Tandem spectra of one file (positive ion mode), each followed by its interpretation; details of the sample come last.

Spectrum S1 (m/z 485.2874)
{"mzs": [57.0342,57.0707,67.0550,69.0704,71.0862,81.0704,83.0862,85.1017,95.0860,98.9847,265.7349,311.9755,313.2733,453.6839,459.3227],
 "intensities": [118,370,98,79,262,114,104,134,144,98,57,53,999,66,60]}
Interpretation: Ion formula C22H46O9P+; adduct and structure open. Likely class: Glycerophospholipids. Confidence 0.99. Energy setting: 27.5.
Peak assignments: 57.0342: C3H5O+ | 57.0707: C4H9+ | 67.0550: C5H7+ | 69.0704: C5H9+ | 71.0862: C5H11+ | 81.0704: C6H9+ | 83.0862: C6H11+ | 85.1017: C6H13+ | 95.0860: C7H11+ | 98.9847: H4O4P+

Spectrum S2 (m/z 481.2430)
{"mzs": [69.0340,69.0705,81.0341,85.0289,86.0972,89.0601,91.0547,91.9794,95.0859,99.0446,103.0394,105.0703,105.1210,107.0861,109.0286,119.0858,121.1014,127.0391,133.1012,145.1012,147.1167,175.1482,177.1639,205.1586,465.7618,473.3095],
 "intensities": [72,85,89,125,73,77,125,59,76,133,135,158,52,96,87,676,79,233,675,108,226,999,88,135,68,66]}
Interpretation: Candidate ion formulas, none certain: C25H37O9+ 0.89. Top candidate: [M+H]+ of C25H36O9. If C25H37O9+: peaks explained: 205.1586 C14H21O+, 177.1639 C13H21+, 175.1482 C13H19+, 147.1167 C11H15+, 145.1012 C11H13+, 133.1012 C10H13+, 127.0391 C6H7O3+, 121.1014 C9H13+, 119.0858 C9H11+, 109.0286 C6H5O2+, 107.0861 C8H11+, 105.0703 C8H9+, 103.0394 C4H7O3+, 99.0446 C5H7O2+, 95.0859 C7H11+, 91.0547 C7H7+, 89.0601 C4H9O2+, 85.0289 C4H5O2+, 81.0341 C5H5O+, 69.0705 C5H9+, 69.0340 C4H5O+. Energy setting: 27.5.

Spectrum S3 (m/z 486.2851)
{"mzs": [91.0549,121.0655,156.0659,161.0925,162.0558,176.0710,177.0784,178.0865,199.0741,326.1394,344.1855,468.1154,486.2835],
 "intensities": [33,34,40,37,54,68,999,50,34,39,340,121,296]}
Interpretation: Best ion formula, uncertain: C28H40NO6+. Confidence 0.80. Energy setting: 27.5.
Peak assignments: 156.0659: C7H10NO3+ | 162.0558: C9H8NO2+ | 176.0710: C10H10NO2+ | 177.0784: C10H11NO2+• | 178.0865: C10H12NO2+ | 344.1855: C20H26NO4+ | 486.2835: C28H40NO6+ precursor

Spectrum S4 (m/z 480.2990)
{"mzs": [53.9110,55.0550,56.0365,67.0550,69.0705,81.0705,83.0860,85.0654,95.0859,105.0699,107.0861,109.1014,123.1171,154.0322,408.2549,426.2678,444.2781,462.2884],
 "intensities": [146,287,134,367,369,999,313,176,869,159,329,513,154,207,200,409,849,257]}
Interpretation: Mass differences fit 2 H2O to 444.2781, 3 H2O to 426.2678. Low-mass fragments fit 123.1171 C9H15+, 109.1014 C8H13+, 107.0861 C8H11+, 105.0699 C8H9+, 95.0859 C7H11+, 85.0654 C5H9O+, 83.0860 C6H11+, 81.0705 C6H9+, 69.0705 C5H9+. Candidate ion formulas, none certain: C23H46NO7S+ 0.46. Energy setting: 27.5.

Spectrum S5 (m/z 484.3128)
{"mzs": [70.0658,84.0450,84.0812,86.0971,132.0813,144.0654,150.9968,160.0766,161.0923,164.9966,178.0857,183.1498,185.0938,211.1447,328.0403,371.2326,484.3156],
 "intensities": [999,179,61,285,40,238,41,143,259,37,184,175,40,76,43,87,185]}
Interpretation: Ion C23H42N5O6+, likely [M+H]+ of C23H41N5O6; structure open. Confidence 0.76. Energy setting: 27.5.
Possible structures for C23H41N5O6 [M+H]+ (probability): 0.13 CCC(C)C(N)C(=O)N1CCCC1C(=O)NC(C(=O)NC(CCC(N)=O)C(=O)OC)C(C)CC (in silico) | 0.03 CC(C)CC(NC(=O)C1CCCN1)C(=O)NCC(=O)NC(C(=O)NC(C(=O)O)C(C)C)C(C)C (in silico) | 0.84 not listed
Peak assignments: 70.0658: C4H8N+ | 84.0450: C4H6NO+ | 84.0812: C5H10N+ | 86.0971: C5H12N+ | 132.0813: C9H10N+ | 144.0654: C6H10NO3+ | 160.0766: C10H10NO+ | 161.0923: C6H13N2O3+ | 178.0857: C8H10N4O+• | 183.1498: C10H19N2O+ | 211.1447: C11H19N2O2+ | 484.3156: C23H42N5O6+ precursor

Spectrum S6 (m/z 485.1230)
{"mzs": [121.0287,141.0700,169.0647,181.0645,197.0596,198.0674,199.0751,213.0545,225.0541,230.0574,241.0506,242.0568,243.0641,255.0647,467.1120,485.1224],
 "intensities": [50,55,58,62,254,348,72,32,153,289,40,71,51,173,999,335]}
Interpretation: Best ion formula, uncertain: C28H21O8+. Energy setting: 27.5.

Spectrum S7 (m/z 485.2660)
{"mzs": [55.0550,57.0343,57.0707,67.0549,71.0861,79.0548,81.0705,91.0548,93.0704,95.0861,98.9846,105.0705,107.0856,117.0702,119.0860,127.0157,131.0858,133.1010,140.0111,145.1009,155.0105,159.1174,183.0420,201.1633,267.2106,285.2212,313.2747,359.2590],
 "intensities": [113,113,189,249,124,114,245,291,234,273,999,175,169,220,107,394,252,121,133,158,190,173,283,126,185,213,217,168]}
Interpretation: Tentatively CCC=CCC=CCC=CCC=CCC=CCCCC(=O)OCC(O)COP(=O)(O)OCC or a related isomer (C25H41O7P, [M+H]+). Confidence 0.55. Energy setting: 27.5.
Possible structures for C25H41O7P [M+H]+ (probability): 0.55 CCC=CCC=CCC=CCC=CCC=CCCCC(=O)OCC(O)COP(=O)(O)OCC | 0.03 CCC=CCC=CCC=CCC=CCC=CCCCC(=O)OC(CO)COP(=O)(O)OCC (in silico) | 0.42 not listed
Peak assignments: 55.0550: C4H7+ | 57.0343: C3H5O+ | 57.0707: C4H9+ | 67.0549: C5H7+ | 71.0861: C5H11+ | 79.0548: C6H7+ | 81.0705: C6H9+ | 91.0548: C7H7+ | 93.0704: C7H9+ | 95.0861: C7H11+ | 98.9846: H4O4P+ | 105.0705: C8H9+ | 107.0856: C8H11+ | 117.0702: C9H9+ | 119.0860: C9H11+ | 127.0157: C2H8O4P+ | 131.0858: C10H11+ | 133.1010: C10H13+ | 140.0111: C6H4O4+• | 145.1009: C11H13+ | 155.0105: C3H8O5P+ | 159.1174: C12H15+ | 183.0420: C5H12O5P+ | 267.2106: C20H27+ | 285.2212: C20H29O+ | 313.2747: C19H37O3+ | 359.2590: C23H35O3+

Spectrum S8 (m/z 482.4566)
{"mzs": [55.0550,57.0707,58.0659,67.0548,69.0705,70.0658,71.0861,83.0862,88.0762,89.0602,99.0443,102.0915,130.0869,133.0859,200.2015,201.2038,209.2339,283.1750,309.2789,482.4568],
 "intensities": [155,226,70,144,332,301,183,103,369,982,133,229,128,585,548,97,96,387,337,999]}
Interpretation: Low-mass fragments fit 133.0859 C6H13O3+, 130.0869 C6H12NO2+, 102.0915 C5H12NO+, 99.0443 C5H7O2+, 89.0602 C4H9O2+, 88.0762 C4H10NO+, 83.0862 C6H11+, 71.0861 C5H11+, 70.0658 C4H8N+, 69.0705 C5H9+, 67.0548 C5H7+. Often a marker: 133.0859 (polyethylene glycol unit), 89.0602 (polyethylene glycol unit), 70.0658 (proline immonium); isomers are possible. Energy setting: 27.5.

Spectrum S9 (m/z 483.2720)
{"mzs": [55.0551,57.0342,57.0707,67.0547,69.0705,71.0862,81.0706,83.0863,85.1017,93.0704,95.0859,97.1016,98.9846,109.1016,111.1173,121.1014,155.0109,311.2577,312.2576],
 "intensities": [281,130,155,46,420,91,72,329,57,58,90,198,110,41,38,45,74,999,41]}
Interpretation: Ion formula C22H44O9P+; adduct and structure open. Confidence 0.98. Energy setting: 27.5.
Peak assignments: 55.0551: C4H7+ | 57.0342: C3H5O+ | 57.0707: C4H9+ | 67.0547: C5H7+ | 69.0705: C5H9+ | 71.0862: C5H11+ | 81.0706: C6H9+ | 83.0863: C6H11+ | 85.1017: C6H13+ | 93.0704: C7H9+ | 95.0859: C7H11+ | 97.1016: C7H13+ | 98.9846: H4O4P+ | 109.1016: C8H13+ | 121.1014: C9H13+ | 155.0109: C3H8O5P+

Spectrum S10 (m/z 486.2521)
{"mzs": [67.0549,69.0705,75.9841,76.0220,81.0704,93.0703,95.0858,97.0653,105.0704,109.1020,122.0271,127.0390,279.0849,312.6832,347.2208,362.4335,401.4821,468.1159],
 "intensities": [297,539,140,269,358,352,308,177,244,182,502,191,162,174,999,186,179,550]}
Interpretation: Best ion formula, uncertain: C24H40NO7S+. Confidence 0.61. Energy setting: 27.5.
Peak assignments: 67.0549: C5H7+ | 69.0705: C5H9+ | 76.0220: C2H6NS+ | 81.0704: C6H9+ | 93.0703: C7H9+ | 95.0858: C7H11+ | 97.0653: C6H9O+ | 105.0704: C8H9+ | 109.1020: C8H13+ | 122.0271: C3H8NO2S+ | 127.0390: C6H7O3+

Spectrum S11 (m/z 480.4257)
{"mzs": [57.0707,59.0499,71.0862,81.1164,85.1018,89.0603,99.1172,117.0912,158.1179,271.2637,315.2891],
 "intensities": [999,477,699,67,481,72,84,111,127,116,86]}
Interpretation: Ion C26H58NO6+, likely [M+NH4]+ of C26H54O6; structure open. Confidence 0.89. Energy setting: 27.5.
Possible structures for C26H54O6 [M+NH4]+ (probability): 0.06 CCCCCCCCCCCCOCC(C)OCC(C)OCC(C)OCC(C)OCCO (in silico) | 0.05 CCCCCCCCCCCOCC(C)OCC(C)OCC(C)OCC(C)OCC(C)O (in silico) | 0.89 not listed
Peak assignments: 57.0707: C4H9+ | 59.0499: C3H7O+ | 71.0862: C5H11+ | 85.1018: C6H13+ | 99.1172: C7H15+ | 117.0912: C6H13O2+ | 158.1179: C8H16NO2+

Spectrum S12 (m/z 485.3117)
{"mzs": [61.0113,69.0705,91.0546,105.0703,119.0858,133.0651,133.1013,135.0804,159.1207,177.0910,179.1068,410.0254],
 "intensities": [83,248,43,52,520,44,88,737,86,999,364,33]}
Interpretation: Low-mass fragments fit 135.0804 C9H11O+, 133.1013 C10H13+, 119.0858 C9H11+, 105.0703 C8H9+, 69.0705 C5H9+. Candidate ion formulas, none certain: C26H45O8+ 0.40; C27H49O3S2+ 0.09; C27H41N4O4+ 0.08. Energy setting: 27.5.

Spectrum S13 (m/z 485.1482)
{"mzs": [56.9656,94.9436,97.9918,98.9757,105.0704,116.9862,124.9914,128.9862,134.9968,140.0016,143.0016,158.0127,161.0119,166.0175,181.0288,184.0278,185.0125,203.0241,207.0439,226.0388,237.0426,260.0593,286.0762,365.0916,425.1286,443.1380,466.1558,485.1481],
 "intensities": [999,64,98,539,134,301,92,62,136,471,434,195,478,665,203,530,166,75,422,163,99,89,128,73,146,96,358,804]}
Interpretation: Mass differences fit C2H4O2 to 425.1286. Low-mass fragments fit 105.0704 C8H9+. Energy setting: 27.5.

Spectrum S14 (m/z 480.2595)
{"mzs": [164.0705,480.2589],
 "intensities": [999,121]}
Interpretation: Candidate ion formulas, none certain: C25H38NO8+ 0.82. Energy setting: 27.5.

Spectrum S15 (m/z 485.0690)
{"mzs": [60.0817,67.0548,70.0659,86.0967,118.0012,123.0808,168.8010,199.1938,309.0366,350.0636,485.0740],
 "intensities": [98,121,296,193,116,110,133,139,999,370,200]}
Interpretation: Low-mass fragments fit 123.0808 C8H11O+, 86.0967 C5H12N+, 67.0548 C5H7+. Often a marker: 86.0967 (leucine or isoleucine immonium); isomers are possible. Energy setting: 27.5.

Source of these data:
Organism listed for the study: Marchantia polymorpha
Instrument: Q Exactive
Title: Reference metabolome of Marchantia polymorpha, several tissues, redundant spectra removed
